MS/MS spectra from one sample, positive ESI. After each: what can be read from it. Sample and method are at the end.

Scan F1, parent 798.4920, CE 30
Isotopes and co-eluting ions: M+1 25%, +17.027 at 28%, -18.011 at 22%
	86.096: 39
	104.107: 15
	123.118: 22
	184.052: 37
	184.073: 1000 <C5H15NO4P+>
	185.077: 33
	190.111: 16
	202.108: 29
	285.185: 21
	798.484: 41 <C42H73NO11P+ (precursor)>
-> A weak lead: PS 36:5;O, C42H72NO11P, [M+H]+. Retention 3.7 min.

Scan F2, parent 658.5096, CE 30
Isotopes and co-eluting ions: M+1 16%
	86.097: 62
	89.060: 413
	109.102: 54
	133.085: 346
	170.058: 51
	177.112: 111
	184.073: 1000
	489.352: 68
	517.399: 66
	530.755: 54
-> Small ions: 133.085 C6H13O3+, 89.060 C4H9O2+. Retention 3.6 min.

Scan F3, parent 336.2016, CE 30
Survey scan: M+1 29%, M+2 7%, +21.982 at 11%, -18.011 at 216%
	97.065: 401 <C6H9O+>
	101.060: 775 <C5H9O2+>
	111.044: 436 <C6H7O2+>
	115.076: 1000 <C6H11O2+>
	125.059: 553 <C7H9O2+>
	185.829: 400
	208.842: 402
	266.944: 369
-> Likely formula C15H26O7 ([M+NH4]+, ion C15H30NO7+). A better scan would help confirm this. Retention 3.3 min.

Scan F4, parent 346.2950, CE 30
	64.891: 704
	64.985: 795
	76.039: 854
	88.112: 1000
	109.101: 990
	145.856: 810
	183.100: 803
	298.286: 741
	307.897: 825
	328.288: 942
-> Tentative composition C19H40NO4+. The spectrum may be mixed. Retention 3.7 min.

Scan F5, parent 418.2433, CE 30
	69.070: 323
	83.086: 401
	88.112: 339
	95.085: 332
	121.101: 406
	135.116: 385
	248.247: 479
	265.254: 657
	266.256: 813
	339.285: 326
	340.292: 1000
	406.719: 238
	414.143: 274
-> Small ions: 135.116 C10H15+, 121.101 C9H13+, 95.085 C7H11+, 88.112 C5H14N+, 83.086 C6H11+, 69.070 C5H9+. The spectrum may be mixed. Retention 3.5 min.

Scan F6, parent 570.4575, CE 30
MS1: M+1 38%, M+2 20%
	62.716: 149
	80.546: 141
	87.140: 141
	89.060: 1000 <C4H9O2+>
	123.241: 140
	133.086: 975 <C6H13O3+>
	133.569: 136
	177.112: 309 <C8H17O4+>
-> Likely formula C29H60O9 ([M+NH4]+, ion C29H64NO9+). Retention 3.4 min.
Ranked candidates for C29H60O9 [M+NH4]+: CCCCCCCCCCCC(C)OCCOCCOCCOCCOCCOCCOCCOCCO 0.26; CCCCCCCCCCCCCOCCOCCOCCOCCOCCOCCOCCOCCO 0.14; CCCCCCCCCCC(CC)OCCOCCOCCOCCOCCOCCOCCOCCO (in silico) 0.04; CCCCCCC(CCCCCC)OCCOCCOCCOCCOCCOCCOCCOCCO (in silico) 0.03; something else 0.53

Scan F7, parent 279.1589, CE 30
	106.011: 67
	149.023: 1000 <C8H5O3+>
	230.116: 79
-> Likely formula C16H22O4 ([M+H]+, ion C16H23O4+). The spectrum may be mixed. Retention 3.5 min.
Ranked candidates for C16H22O4 [M+H]+: Diisobutyl phthalate, CC(C)COC(=O)c1ccccc1C(=O)OCC(C)C 0.26; Dibutyl phthalate, CCCCOC(=O)c1ccccc1C(=O)OCCCC 0.06; Octyl hydrogen phthalate, CCCCCCCCOC(=O)c1ccccc1C(=O)O 0.05; something else 0.63

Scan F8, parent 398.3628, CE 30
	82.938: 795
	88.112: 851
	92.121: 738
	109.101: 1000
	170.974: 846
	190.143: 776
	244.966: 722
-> Tentative composition C24H48NO3+. A better scan would help confirm this. Some main peaks are unassigned, so the spectrum may be mixed. The spectrum may be mixed. Retention 3.6 min.

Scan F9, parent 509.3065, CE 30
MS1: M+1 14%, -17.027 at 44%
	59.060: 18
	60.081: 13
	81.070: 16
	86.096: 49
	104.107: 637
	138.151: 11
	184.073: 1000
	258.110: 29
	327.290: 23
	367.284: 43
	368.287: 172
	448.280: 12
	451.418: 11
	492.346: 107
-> Composition C24H47NO8P+; not identified further. The selected precursor is its M+1 isotope peak. Retention 3.5 min.

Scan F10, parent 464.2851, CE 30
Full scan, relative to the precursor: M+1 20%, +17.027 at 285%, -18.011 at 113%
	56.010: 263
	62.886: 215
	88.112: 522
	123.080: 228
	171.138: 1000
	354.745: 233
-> Candidate ion formulas, none certain: C22H42NO9+ (score 0.56, explains 60%). Assuming C22H42NO9+: peaks explained: 171.138 C10H19O2+, 123.080 C8H11O+. Retention 3.5 min.

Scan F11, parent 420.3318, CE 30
	51.937: 101
	97.064: 152 <C6H9O+>
	109.101: 100 <C8H13+>
	171.138: 1000 <C10H19O2+>
	184.073: 271 <C9H12O4+•>
	380.731: 119
-> Tentative composition C22H46NO6+. The spectrum may be mixed. Retention 3.7 min.

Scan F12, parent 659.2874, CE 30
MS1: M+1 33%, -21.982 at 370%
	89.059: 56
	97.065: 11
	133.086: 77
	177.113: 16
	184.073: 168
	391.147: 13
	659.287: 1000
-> Small ions: 133.086 C6H13O3+, 97.065 C6H9O+, 89.059 C4H9O2+. Retention 3.7 min.

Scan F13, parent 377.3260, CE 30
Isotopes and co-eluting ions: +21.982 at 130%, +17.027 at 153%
	57.070: 704 <C4H9+>
	59.060: 430
	71.085: 1000 <C5H11+>
	85.101: 306 <C6H13+>
	89.060: 796
	97.065: 322 <C6H9O+>
	99.044: 393 <C5H7O2+>
	123.080: 326 <C8H11O+>
	123.117: 264 <C9H15+>
	133.086: 535
	195.122: 354 <C8H19O5+>
-> Likely formula C21H44O5 ([M+H]+, ion C21H45O5+). Likely class: Organooxygen compounds. Retention 3.3 min.
Ranked candidates for C21H44O5 [M+H]+: 2-[2-[2-(2-tridecoxyethoxy)ethoxy]ethoxy]ethanol, CCCCCCCCCCCCCOCCOCCOCCOCCO 0.32; something else 0.68

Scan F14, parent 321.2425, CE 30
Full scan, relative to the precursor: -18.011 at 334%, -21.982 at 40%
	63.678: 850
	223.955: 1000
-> Tentative composition C20H33O3+. A better scan would help confirm this. Some main peaks are unassigned, so the spectrum may be mixed. Retention 3.7 min.

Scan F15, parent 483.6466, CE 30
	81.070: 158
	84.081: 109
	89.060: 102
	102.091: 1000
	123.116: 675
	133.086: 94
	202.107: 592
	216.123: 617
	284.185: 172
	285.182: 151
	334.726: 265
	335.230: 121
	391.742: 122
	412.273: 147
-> Small ions: 123.116 C9H15+, 102.091 C5H12NO+, 89.060 C4H9O2+, 84.081 C5H10N+, 81.070 C6H9+. The spectrum may be mixed. Retention 3.6 min.

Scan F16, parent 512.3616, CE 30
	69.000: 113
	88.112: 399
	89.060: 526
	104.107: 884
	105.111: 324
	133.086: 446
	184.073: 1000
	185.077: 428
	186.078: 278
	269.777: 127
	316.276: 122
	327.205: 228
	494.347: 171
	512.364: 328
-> Small ions: 133.086 C6H13O3+, 104.107 C5H14NO+, 89.060 C4H9O2+, 88.112 C5H14N+. The spectrum may be mixed. Retention 3.6 min.

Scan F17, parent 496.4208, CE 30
	57.070: 258 <C4H9+>
	59.060: 263
	72.081: 813
	88.112: 304
	89.060: 1000
	133.086: 977
	177.112: 333
	202.190: 173
	211.265: 177
	283.174: 454 <C12H27O7+>
	288.790: 188
	294.809: 184
	327.291: 265
	355.285: 581
-> Tentative composition C26H58NO7+. A better scan would help confirm this. The spectrum may be mixed. Retention 3.6 min.

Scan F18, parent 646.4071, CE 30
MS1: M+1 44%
	86.096: 27
	113.952: 10
	184.073: 1000 <C5H15NO4P+>
	185.077: 14
	198.244: 10
	372.930: 10
	510.691: 12
	518.863: 11
	549.538: 11
	646.410: 63 <C33H61NO9P+ (precursor)>
-> Tentative composition C33H61NO9P+. Retention 3.5 min.

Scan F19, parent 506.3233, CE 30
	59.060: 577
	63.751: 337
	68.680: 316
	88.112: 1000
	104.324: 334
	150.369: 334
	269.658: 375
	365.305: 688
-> Composition C25H49NO7P+; not identified further. A better scan would help confirm this. Some main peaks are unassigned, so the spectrum may be mixed. The spectrum may be mixed. Retention 3.7 min.

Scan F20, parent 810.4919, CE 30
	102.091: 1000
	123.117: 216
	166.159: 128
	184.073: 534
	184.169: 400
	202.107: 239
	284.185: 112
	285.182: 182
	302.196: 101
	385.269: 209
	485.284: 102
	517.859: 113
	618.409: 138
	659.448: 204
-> Small ions: 166.159 C11H20N+, 123.117 C9H15+, 102.091 C5H12NO+. The spectrum may be mixed. Retention 3.7 min.

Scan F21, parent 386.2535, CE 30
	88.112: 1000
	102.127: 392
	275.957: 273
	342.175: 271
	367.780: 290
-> Tentative composition C20H36NO6+. The spectrum may be mixed. Retention 3.4 min.

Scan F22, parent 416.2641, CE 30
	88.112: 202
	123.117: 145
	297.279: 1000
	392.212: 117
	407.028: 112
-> Candidate ion formulas, none certain: C21H38NO7+ (score 0.85, explains 73%). Assuming C21H38NO7+: fragments: 297.279 C19H37O2+, 123.117 C9H15+. The spectrum may be mixed. Retention 3.4 min.

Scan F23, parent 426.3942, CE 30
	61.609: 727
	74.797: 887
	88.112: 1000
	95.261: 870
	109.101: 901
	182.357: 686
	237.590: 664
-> Tentative composition C26H52NO3+. A better scan would help confirm this. Some main peaks are unassigned, so the spectrum may be mixed. The spectrum may be mixed. Retention 3.6 min.

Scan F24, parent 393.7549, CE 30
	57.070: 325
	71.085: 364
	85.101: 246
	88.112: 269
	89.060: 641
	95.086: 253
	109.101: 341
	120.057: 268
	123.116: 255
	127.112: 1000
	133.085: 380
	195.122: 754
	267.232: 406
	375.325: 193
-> Small ions: 133.085 C6H13O3+, 127.112 C8H15O+, 123.116 C9H15+, 109.101 C8H13+, 95.086 C7H11+, 89.060 C4H9O2+, 88.112 C5H14N+, 85.101 C6H13+, 71.085 C5H11+, 57.070 C4H9+. The spectrum may be mixed. Retention 3.4 min.

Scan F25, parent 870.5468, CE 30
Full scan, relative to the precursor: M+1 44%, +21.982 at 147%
	104.107: 17
	125.000: 21
	184.073: 1000 <C5H15NO4P+>
	185.076: 43
	186.077: 15
	687.425: 18
	852.538: 16
	870.537: 33
-> Tentative composition C46H81NO12P+. Retention 3.5 min.
Ranked candidates for C46H81NO12P [M+H]+: CCCCCC(O)C=CC1C(=O)CC(O)C1CCCCCCC(=O)OCC(COP(=O)(O)OCC[N+](C)(C)C)OC(=O)CCCCCCCCc1oc(CCC)c(C)c1C 0.06; CCCCCC(O)C=CC1C(=O)CC(O)C1CCCCCCC(=O)OC(COC(=O)CCCCCCCCc1oc(CCC)c(C)c1C)COP(=O)(O)OCC[N+](C)(C)C 0.06; something else 0.88

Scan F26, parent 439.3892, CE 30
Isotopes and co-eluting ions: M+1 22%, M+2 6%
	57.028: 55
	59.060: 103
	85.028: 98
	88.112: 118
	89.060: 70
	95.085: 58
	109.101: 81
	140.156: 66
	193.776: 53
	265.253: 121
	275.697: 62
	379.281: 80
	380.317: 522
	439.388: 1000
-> Composition C26H51N2O3+; not identified further. Retention 3.6 min.

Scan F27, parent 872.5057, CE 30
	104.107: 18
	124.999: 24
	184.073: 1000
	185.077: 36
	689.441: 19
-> Tentative composition C46H76NNaO11P+. This ion alone may not settle the call. The spectrum may be mixed. Retention 3.7 min.

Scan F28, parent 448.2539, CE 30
	88.112: 1000 <C5H14N+>
	97.065: 399 <C6H9O+>
	99.044: 247 <C5H7O2+>
	113.059: 264 <C6H9O2+>
	119.913: 196
	139.823: 185
-> Tentative composition C21H38NO9+. The spectrum may be mixed. Retention 3.5 min.

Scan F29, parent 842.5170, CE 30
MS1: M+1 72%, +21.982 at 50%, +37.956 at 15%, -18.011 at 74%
	129.156: 13
	184.073: 1000 <C5H15NO4P+>
	185.077: 30
	289.310: 12
	659.428: 17
	796.471: 28
	842.527: 46
-> Tentative composition C44H77NO12P+. Retention 3.6 min.
Ranked candidates for C44H76NO12P [M+H]+: CCCCCC(O)C=CC1C(O)CC(O)C1CC=CCC(=O)OCC(COP(=O)([O-])OCC[N+](C)(C)C)OC(=O)CCCCCCCCc1oc(CCC)c(C)c1C 0.13; CCCCCC(O)C=CC1C(O)CC(O)C1CC=CCC(=O)OC(COC(=O)CCCCCCCCc1oc(CCC)c(C)c1C)COP(=O)([O-])OCC[N+](C)(C)C 0.11; something else 0.76

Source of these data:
Organism or sample type: Caenorhabditis elegans
Mass spectrometer: Thermo Orbitrap ID-X Tribrid
Study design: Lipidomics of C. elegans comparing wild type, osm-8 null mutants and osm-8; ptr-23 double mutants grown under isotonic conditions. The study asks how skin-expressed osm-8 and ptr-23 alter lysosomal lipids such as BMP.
Sample metadata: genotype: wild type; method: positive mode lipidomics, C18; medium: NGM plates with OP50, 51 mM NaCl; material: whole worms (day 1 adults); time: day 1 adult
Data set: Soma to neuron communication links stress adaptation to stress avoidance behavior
